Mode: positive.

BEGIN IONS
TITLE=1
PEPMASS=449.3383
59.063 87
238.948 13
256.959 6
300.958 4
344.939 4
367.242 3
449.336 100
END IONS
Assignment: Best ion formula, uncertain: C26H45N2O4+. This ion alone may not settle the call. Observed at 178 s.

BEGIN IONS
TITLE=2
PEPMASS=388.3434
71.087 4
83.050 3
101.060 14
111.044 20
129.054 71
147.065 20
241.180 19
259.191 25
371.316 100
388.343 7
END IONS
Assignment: Tentatively Di(2-ethylhexyl) adipate, CCCCC(CC)COC(=O)CCCCC(=O)OCC(CC)CCCC (C22H42O4, [M+NH4]+). Observed at 209 s.
Chance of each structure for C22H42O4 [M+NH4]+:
  Di(2-ethylhexyl) adipate, CCCCC(CC)COC(=O)CCCCC(=O)OCC(CC)CCCC 0.53
  Dioctyl adipate, CCCCCCCCOC(=O)CCCCC(=O)OCCCCCCCC 0.07
  something else 0.40
Peak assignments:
  388.343 C22H46NO4+ (precursor)
  371.316 C22H43O4+
  259.191 C14H27O4+
  147.065 C6H11O4+
  129.054 C6H9O3+
  111.044 C6H7O2+
  101.060 C5H9O2+

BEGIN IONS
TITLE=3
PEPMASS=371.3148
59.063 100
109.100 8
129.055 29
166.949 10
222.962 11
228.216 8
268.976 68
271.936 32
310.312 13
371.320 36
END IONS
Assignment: Ion formula C22H43O4+; adduct and structure open. This scan alone may not settle the call. Observed at 155 s.

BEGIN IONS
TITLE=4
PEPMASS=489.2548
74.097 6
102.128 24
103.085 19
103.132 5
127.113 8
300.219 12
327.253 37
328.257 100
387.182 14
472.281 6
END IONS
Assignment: By mass alone: 127.113 C8H15O+, 102.128 C6H16N+, 74.097 C4H12N+. Observed at 34 s.

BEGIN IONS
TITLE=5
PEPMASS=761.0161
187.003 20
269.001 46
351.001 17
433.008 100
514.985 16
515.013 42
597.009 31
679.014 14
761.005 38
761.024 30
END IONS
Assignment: Reads as salt cluster ion (C18H27O18Na10+). Observed at 24 s.

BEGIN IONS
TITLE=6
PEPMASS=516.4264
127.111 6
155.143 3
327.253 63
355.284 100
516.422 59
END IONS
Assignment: Candidate ion formulas, none certain: C29H58NO6+ 0.78. If C29H58NO6+: peaks explained: 355.284 C21H39O4+, 327.253 C19H35O4+, 127.111 C8H15O+. Observed at 85 s.

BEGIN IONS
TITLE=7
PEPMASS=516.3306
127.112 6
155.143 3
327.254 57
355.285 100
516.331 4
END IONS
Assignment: Candidate ion formulas, none certain: C30H46NO6+ 0.79. If C30H46NO6+: peaks explained: 355.285 C21H39O4+, 327.254 C19H35O4+, 127.112 C8H15O+. Observed at 45 s.

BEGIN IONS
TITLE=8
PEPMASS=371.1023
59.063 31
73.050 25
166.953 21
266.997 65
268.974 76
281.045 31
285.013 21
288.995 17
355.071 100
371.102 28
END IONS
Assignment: Likely siloxane background ion. Observed at 180 s.

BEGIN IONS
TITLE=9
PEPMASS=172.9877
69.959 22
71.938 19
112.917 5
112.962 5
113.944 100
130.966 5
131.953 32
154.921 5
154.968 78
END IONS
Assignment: Likely inorganic or metal-containing ion. Observed at 11 s.

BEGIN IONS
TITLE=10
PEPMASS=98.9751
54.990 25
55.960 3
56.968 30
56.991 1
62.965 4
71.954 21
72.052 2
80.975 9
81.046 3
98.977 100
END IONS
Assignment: Likely inorganic or metal-containing ion. Observed at 67 s.

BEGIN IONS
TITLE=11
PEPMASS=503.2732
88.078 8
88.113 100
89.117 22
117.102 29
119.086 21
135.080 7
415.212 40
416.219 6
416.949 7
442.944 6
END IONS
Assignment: By mass alone: 119.086 C9H11+, 117.102 C5H13N2O+. Observed at 35 s.

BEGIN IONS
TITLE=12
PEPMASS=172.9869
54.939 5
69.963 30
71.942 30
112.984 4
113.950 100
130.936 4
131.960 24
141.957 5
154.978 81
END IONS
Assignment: Likely inorganic or metal-containing ion. Observed at 144 s.

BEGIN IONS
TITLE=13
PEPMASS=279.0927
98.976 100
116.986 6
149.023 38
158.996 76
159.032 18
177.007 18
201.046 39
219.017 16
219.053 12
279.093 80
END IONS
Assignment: Ion formula C18H16OP+; adduct and structure open. Much of the strong signal is not assigned to this ion. Observed at 95 s.

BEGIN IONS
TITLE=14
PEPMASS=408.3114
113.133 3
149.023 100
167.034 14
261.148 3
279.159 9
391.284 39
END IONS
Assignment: Likely formula C24H38O4 ([M+NH4]+, ion C24H42NO4+). Likely class: Benzene and substituted derivatives. Observed at 213 s.
Chance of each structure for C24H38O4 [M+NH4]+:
  Bis(2-ethylhexyl) terephthalate, CCCCC(CC)COC(=O)c1ccc(C(=O)OCC(CC)CCCC)cc1 0.30
  bis(2-ethylhexyl) benzene-1,3-dicarboxylate, CCCCC(CC)COC(=O)c1cccc(C(=O)OCC(CC)CCCC)c1 0.09
  dioctyl benzene-1,4-dicarboxylate, CCCCCCCCOC(=O)c1ccc(C(=O)OCCCCCCCC)cc1 0.06
  bis(6-methylheptyl) benzene-1,3-dicarboxylate, CC(C)CCCCCOC(=O)c1cccc(C(=O)OCCCCCC(C)C)c1 0.04
  dioctyl benzene-1,3-dicarboxylate, CCCCCCCCOC(=O)c1cccc(C(=O)OCCCCCCCC)c1 0.04
  something else 0.47
Peak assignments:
  391.284 C24H39O4+
  279.159 C16H23O4+
  167.034 C8H7O4+
  149.023 C8H5O3+

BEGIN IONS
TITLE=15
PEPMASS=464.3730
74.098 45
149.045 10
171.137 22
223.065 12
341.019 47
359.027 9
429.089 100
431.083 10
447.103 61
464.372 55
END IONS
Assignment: Likely siloxane background ion. Observed at 220 s.

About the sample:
Material: lipid standards
Run type: standard
Method: positive mode
Dataset: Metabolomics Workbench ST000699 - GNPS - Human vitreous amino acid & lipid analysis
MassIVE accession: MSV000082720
